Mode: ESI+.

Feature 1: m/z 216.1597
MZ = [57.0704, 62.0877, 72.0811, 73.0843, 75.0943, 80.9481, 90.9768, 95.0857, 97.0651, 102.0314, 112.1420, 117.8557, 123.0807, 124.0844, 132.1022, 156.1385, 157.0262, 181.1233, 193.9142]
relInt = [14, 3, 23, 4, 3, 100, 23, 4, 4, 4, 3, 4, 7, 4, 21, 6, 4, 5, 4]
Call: Likely formula C11H21NO3 ([M+H]+, ion C11H22NO3+). Much of the strong signal is not assigned to this ion. Observed at 207 s.

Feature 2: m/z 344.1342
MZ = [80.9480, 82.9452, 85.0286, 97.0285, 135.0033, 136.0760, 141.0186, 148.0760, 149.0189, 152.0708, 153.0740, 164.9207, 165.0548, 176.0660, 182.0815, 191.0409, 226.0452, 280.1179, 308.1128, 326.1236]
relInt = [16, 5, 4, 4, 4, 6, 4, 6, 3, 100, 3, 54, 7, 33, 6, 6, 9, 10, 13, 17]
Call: Ion formula probably C15H22NO8+. Observed at 22 s.
Fragment ions: 326.1236 C15H20NO7+ (H2O lost); 308.1128 C15H18NO6+ (2 H2O lost); 280.1179 C14H18NO5+ (CH2O2 + H2O lost); 182.0815 C9H12NO3+ (C6H10O5 lost); 165.0548 C9H9O3+ (C6H13NO5 lost); 152.0708 C8H10NO2+ (C7H12O6 lost); 148.0760 C9H10NO+ (C6H12O7 lost); 136.0760 C8H10NO+; 97.0285 C5H5O2+; 85.0286 C4H5O2+

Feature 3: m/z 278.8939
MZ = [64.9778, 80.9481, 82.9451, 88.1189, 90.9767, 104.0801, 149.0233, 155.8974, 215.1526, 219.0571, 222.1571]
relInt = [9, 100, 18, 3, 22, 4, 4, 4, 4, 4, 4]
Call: Likely inorganic or metal-containing ion. Observed at 299 s.

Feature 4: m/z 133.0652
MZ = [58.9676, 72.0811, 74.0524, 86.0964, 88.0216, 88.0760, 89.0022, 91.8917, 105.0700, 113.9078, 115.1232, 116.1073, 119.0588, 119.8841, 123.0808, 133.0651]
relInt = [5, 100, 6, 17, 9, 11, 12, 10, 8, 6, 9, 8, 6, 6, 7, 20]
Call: Low-mass fragments fit 105.0700 C8H9+, 86.0964 C5H12N+, 72.0811 C4H10N+. Possible markers: 86.0964 (leucine or isoleucine immonium). Observed at 327 s.

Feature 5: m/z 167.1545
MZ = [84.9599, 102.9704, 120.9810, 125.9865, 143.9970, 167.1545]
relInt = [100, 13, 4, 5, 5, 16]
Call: Ion formula probably C10H19N2+. The call may need more than this one scan. Much of the strong signal is not assigned to this ion. Observed at 11 s.

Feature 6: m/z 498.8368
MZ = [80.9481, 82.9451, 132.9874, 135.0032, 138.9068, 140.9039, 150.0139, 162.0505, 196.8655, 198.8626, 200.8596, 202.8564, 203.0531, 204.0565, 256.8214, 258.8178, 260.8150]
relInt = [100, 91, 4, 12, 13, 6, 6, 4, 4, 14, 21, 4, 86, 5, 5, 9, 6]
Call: Likely inorganic or metal-containing ion. Observed at 17 s.

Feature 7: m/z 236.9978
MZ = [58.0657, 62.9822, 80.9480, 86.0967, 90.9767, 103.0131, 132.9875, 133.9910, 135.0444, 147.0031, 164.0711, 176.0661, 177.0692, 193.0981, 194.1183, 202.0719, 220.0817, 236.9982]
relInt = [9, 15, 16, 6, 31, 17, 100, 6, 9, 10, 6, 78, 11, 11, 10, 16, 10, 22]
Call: Unassigned. Observed at 23 s.

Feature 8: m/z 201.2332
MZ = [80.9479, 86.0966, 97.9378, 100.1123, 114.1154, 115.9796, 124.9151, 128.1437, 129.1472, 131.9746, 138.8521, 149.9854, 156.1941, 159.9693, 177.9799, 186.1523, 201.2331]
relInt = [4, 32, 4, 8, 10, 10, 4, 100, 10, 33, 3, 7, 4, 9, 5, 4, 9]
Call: Ion formula probably C12H29N2+. Class: Organonitrogen compounds. Observed at 299 s.
Fragment ions: 201.2331 C12H29N2+ precursor; 128.1437 C8H18N+ (C4H11N lost); 100.1123 C6H14N+ (C6H15N lost); 86.0966 C5H12N+ (C7H17N lost)
Possible structures for C12H28N2 [M+H]+ (probability): N,N,N',N'-tetraethylbutane-1,4-diamine, CCN(CC)CCCCN(CC)CC 0.10; something else 0.90

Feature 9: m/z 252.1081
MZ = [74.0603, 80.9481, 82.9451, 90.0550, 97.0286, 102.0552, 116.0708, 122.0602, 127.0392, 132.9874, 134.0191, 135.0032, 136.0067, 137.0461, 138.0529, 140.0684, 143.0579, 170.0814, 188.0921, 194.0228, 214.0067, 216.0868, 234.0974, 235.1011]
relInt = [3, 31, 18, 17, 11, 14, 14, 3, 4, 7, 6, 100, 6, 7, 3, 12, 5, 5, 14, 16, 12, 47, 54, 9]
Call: Likely formula C9H17NO7 ([M+H]+, ion C9H18NO7+). Observed at 19 s.

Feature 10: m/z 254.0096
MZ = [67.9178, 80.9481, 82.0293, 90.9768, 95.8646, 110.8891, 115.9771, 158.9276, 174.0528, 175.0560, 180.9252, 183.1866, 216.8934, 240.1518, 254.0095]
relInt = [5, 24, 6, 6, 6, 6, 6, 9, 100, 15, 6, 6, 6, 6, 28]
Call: Likely Paracetamol sulfate, CC(=O)Nc1ccc(OS(=O)(=O)O)cc1 (C8H9NO5S, [M+Na]+). Class: Organic sulfuric acids and derivatives. Observed at 39 s.
Fragment ions: 254.0095 C8H9NNaO5S+ precursor; 174.0528 C8H9NNaO2+ (SO3 lost); 115.9771 CH3NNaO2S+ (C7H6O3 lost); 82.0293 C4H4NO+ (C4H5NaO4S lost)
Possible structures for C8H9NO5S [M+Na]+ (probability): Paracetamol sulfate, CC(=O)Nc1ccc(OS(=O)(=O)O)cc1 0.77; Captan SO3, O=C1N=C(OS(=O)(=O)O)C2CC=CCC12 0.04; something else 0.19

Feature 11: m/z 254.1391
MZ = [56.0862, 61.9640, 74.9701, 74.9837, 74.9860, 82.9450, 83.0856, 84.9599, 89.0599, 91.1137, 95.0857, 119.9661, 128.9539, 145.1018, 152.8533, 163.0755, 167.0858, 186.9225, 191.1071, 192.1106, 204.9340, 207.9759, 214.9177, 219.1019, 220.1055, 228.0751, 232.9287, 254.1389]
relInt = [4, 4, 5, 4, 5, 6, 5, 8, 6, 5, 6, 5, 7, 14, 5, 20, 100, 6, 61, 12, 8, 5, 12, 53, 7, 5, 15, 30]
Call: Composition C13H20NO4+; not identified further. Class: Phenylpropanoic acids. Observed at 211 s.
Fragment ions: 254.1389 C13H20NO4+ precursor; 219.1019 C13H15O3+ (H2O + NH3 lost); 191.1071 C12H15O2+ (CH5NO2 lost); 163.0755 C10H11O2+ (C3H9NO2 lost); 145.1018 C11H13+ (C2H7NO4 lost); 95.0857 C7H11+ (C6H9NO4 lost); 89.0599 C4H9O2+ (C9H11NO2 lost); 83.0856 C6H11+ (C7H9NO4 lost)

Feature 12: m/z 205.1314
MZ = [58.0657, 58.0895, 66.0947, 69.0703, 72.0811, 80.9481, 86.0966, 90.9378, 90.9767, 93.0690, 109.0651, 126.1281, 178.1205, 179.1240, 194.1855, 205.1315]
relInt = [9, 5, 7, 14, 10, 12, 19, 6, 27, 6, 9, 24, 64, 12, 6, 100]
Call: Ion formula probably C10H18N2NaO+. Observed at 192 s.
Fragment ions: 205.1315 C10H18N2NaO+ precursor; 178.1205 C9H17NNaO+ (HCN lost); 126.1281 C8H16N+ (C2H2NNaO lost); 109.0651 C7H9O+ (C3H9N2Na lost); 86.0966 C5H12N+ (C5H6NNaO lost); 72.0811 C4H10N+ (C6H8NNaO lost); 69.0703 C5H9+ (C5H9N2NaO lost); 58.0657 C3H8N+ (C7H10NNaO lost)

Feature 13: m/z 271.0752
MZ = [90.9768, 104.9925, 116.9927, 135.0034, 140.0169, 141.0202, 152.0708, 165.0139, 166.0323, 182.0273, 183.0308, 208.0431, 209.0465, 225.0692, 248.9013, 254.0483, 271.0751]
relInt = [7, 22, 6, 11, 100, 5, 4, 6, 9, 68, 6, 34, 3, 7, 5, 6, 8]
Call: Likely 3-(Cystein-S-yl)paracetamol, CC(=O)Nc1ccc(O)c(SCC(N)C(=O)O)c1 (C11H14N2O4S, [M+H]+). Class: Carboxylic acids and derivatives. Observed at 33 s.
Fragment ions: 271.0751 C11H15N2O4S+ precursor; 254.0483 C11H12NO4S+ (NH3 lost); 225.0692 C10H13N2O2S+ (CH2O2 lost); 208.0431 C10H10NO2S+ (CH5NO2 lost); 182.0273 C8H8NO2S+ (piece *Sc1cc(NC(C)=O)ccc1O); 166.0323 C8H8NOS+ (C3H7NO3 lost); 140.0169 C6H6NOS+ (C5H9NO3 lost); 116.9927 C2HN2O4+ (C9H14S lost)
Possible structures for C11H14N2O4S [M+H]+ (probability): 3-(Cystein-S-yl)paracetamol, CC(=O)Nc1ccc(O)c(SCC(N)C(=O)O)c1 0.74; something else 0.26

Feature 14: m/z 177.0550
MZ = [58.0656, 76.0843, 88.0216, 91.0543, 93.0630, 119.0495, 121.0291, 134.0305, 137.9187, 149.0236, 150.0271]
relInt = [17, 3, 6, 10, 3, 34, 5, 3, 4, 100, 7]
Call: Likely Monoethyl phthalate, CCOC(=O)c1ccccc1C(=O)O (C10H10O4, [M+H-H2O]+). Observed at 267 s.
Fragment ions: 149.0236 C8H5O3+ (C2H4 lost); 121.0291 C7H5O2+ (piece *c1ccccc1C(=O)O); 119.0495 C8H7O+ (C2H2O2 lost); 91.0543 C7H7+ (C3H2O3 lost)
Possible structures for C10H10O4 [M+H-H2O]+ (probability): Monoethyl phthalate, CCOC(=O)c1ccccc1C(=O)O 0.73; something else 0.27

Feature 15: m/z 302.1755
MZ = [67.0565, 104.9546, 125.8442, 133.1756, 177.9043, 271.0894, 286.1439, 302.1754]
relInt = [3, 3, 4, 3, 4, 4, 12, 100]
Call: Ion formula probably C18H24NO3+. Observed at 126 s.

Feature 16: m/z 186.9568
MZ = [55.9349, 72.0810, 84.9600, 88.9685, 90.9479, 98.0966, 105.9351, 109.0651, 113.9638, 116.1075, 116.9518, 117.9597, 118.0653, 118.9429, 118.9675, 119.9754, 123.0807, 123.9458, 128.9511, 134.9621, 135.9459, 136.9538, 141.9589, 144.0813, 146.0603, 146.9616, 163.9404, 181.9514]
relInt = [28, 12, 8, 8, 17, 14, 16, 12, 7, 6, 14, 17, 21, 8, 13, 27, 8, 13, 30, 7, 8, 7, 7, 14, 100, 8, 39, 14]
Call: Likely inorganic or metal-containing ion. Observed at 62 s.

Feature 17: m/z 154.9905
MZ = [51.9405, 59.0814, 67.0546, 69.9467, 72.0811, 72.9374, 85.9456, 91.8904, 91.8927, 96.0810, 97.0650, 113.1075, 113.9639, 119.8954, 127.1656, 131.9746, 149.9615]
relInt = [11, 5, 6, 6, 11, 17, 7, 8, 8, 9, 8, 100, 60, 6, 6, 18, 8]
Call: Likely inorganic or metal-containing ion. Observed at 295 s.

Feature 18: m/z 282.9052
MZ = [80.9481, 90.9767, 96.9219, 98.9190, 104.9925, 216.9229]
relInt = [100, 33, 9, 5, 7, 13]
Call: Likely inorganic or metal-containing ion. Observed at 14 s.

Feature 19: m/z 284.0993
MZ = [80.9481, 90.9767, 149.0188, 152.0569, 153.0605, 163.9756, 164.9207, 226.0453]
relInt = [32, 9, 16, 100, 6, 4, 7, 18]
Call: [M+H]+ of C10H13N5O5; best candidate, uncertain: Guanosine, Nc1nc2c(ncn2C2OC(CO)C(O)C2O)c(=O)[nH]1. Class: Purine nucleosides. Observed at 23 s.
Fragment ions: 226.0453 C8H8N3O5+ (C2H6N2 lost); 152.0569 C5H6N5O+ (C5H8O4 lost); 149.0188 C3H5N2O5+ (C7H9N3 lost)
Possible structures for C10H13N5O5 [M+H]+ (probability): Guanosine, Nc1nc2c(ncn2C2OC(CO)C(O)C2O)c(=O)[nH]1 0.50; Crotonoside, Nc1nc(O)nc2c1ncn2C1OC(CO)C(O)C1O 0.09; something else 0.41

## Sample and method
Organism: Homo sapiens
Acquired on: Q Exactive
Material: serum
Study: U19 T1000 Serum Untargeted Metabolomics
